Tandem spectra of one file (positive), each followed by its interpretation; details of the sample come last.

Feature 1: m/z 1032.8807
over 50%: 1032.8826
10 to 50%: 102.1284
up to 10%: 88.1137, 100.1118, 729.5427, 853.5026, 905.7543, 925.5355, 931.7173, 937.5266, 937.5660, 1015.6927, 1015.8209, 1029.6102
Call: Ion formula probably C67H116NO6+. The selected precursor is its M+2 isotope peak. tR 10.2 min.

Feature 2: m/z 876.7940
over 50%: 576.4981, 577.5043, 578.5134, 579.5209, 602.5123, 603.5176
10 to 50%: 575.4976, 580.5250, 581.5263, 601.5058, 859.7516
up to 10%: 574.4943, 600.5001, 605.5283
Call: No annotation. tR 10.2 min.

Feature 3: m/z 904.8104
over 50%: 904.8129
10 to 50%: 604.5308, 605.5364
up to 10%: 578.5164, 579.5257, 580.5283, 581.5231, 601.5104, 602.5165, 603.5247, 606.5449, 607.5433, 631.5472, 887.7826
Call: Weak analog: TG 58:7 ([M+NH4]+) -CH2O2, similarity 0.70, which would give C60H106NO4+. tR 10.5 min.

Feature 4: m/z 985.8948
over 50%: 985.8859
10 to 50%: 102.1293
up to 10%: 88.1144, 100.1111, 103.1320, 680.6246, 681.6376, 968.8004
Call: Ion formula probably C63H118NO6+. The selected precursor is its M+1 isotope peak. tR 10.5 min.

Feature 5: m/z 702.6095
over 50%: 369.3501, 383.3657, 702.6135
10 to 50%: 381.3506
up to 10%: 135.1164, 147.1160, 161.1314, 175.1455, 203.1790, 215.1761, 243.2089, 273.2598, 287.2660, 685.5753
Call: Tentatively SE 28:1/20:5, CCC=CCC=CCC=CCC=CCC=CCCCC(=O)OC1CCC2(C)C(=CCC3C2CCC2(C)C(C(C)CCC(C)C(C)C)CCC32)C1 or a related isomer (C48H76O2, [M+NH4]+). tR 10.5 min.
Peaks: 702.6135 C48H80NO2+ precursor; 383.3657 C28H47+; 381.3506 C28H45+; 369.3501 C27H45+; 161.1314 C12H17+; 147.1160 C11H15+
Possible structures for C48H76O2 [M+NH4]+ (probability): 54% SE 28:1/20:5, CCC=CCC=CCC=CCC=CCC=CCCCC(=O)OC1CCC2(C)C(=CCC3C2CCC2(C)C(C(C)CCC(C)C(C)C)CCC32)C1; 46% other

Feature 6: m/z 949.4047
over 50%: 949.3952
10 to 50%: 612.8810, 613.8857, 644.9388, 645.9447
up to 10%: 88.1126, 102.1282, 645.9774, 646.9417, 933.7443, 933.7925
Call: Small ions: 102.1282 C6H16N+, 88.1126 C5H14N+. tR 10.7 min.

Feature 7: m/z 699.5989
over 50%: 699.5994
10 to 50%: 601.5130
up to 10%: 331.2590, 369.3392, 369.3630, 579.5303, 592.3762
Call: Reads as inorganic or metal-containing ion. tR 11.1 min.

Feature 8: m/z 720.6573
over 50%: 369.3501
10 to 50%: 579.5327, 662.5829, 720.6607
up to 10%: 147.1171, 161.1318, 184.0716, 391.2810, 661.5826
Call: Tentatively the lipid CE 22:3 (C49H82O2, [M+NH4]+). tR 11.1 min.
Peaks: 720.6607 C49H86NO2+ precursor; 662.5829 C45H76NO2+ loss of C4H10; 369.3501 C27H45+

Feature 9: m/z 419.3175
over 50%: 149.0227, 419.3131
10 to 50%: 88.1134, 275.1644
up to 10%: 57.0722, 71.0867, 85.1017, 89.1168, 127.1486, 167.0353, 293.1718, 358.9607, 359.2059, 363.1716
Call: Small ions: 127.1486 C9H19+, 85.1017 C6H13+, 71.0867 C5H11+. tR 14.4 min.

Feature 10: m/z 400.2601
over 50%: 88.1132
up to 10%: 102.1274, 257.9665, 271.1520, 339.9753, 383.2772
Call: Formula candidates: C21H39NO4P+ (score 0.25, explains 40%). Small ions: 88.1132 C5H14N+. tR 14.7 min.

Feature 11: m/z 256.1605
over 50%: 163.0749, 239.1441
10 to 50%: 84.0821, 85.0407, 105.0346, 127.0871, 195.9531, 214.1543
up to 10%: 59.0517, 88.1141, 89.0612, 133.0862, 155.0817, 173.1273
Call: No confident match or formula. tR 15.0 min.

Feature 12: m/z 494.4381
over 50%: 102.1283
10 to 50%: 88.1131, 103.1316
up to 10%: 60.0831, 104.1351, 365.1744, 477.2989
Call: Small ions: 102.1283 C6H16N+, 88.1131 C5H14N+. tR 17.0 min.

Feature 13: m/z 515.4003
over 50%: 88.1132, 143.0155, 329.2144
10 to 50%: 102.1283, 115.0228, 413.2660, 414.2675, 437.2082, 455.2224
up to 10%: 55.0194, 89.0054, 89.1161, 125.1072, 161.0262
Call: Small ions: 125.1072 C7H13N2+, 102.1283 C6H16N+, 88.1132 C5H14N+. tR 17.1 min.

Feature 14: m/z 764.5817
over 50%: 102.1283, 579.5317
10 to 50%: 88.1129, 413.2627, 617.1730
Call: Small ions: 102.1283 C6H16N+, 88.1129 C5H14N+. tR 17.5 min.

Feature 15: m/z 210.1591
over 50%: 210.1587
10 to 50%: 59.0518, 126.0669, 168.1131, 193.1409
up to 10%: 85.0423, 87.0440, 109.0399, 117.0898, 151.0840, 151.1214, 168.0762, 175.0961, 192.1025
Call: Ion formula probably C11H20N3O+. This spectrum alone may not be enough to confirm it. tR 19.7 min.

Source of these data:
Species: Rattus norvegicus
Method: RP LC-QTOF
Time: 4 week of age
Sex: Male
Strain: low capacity runner (LCR)
Treatment: untrained control
Material: plasma
Project: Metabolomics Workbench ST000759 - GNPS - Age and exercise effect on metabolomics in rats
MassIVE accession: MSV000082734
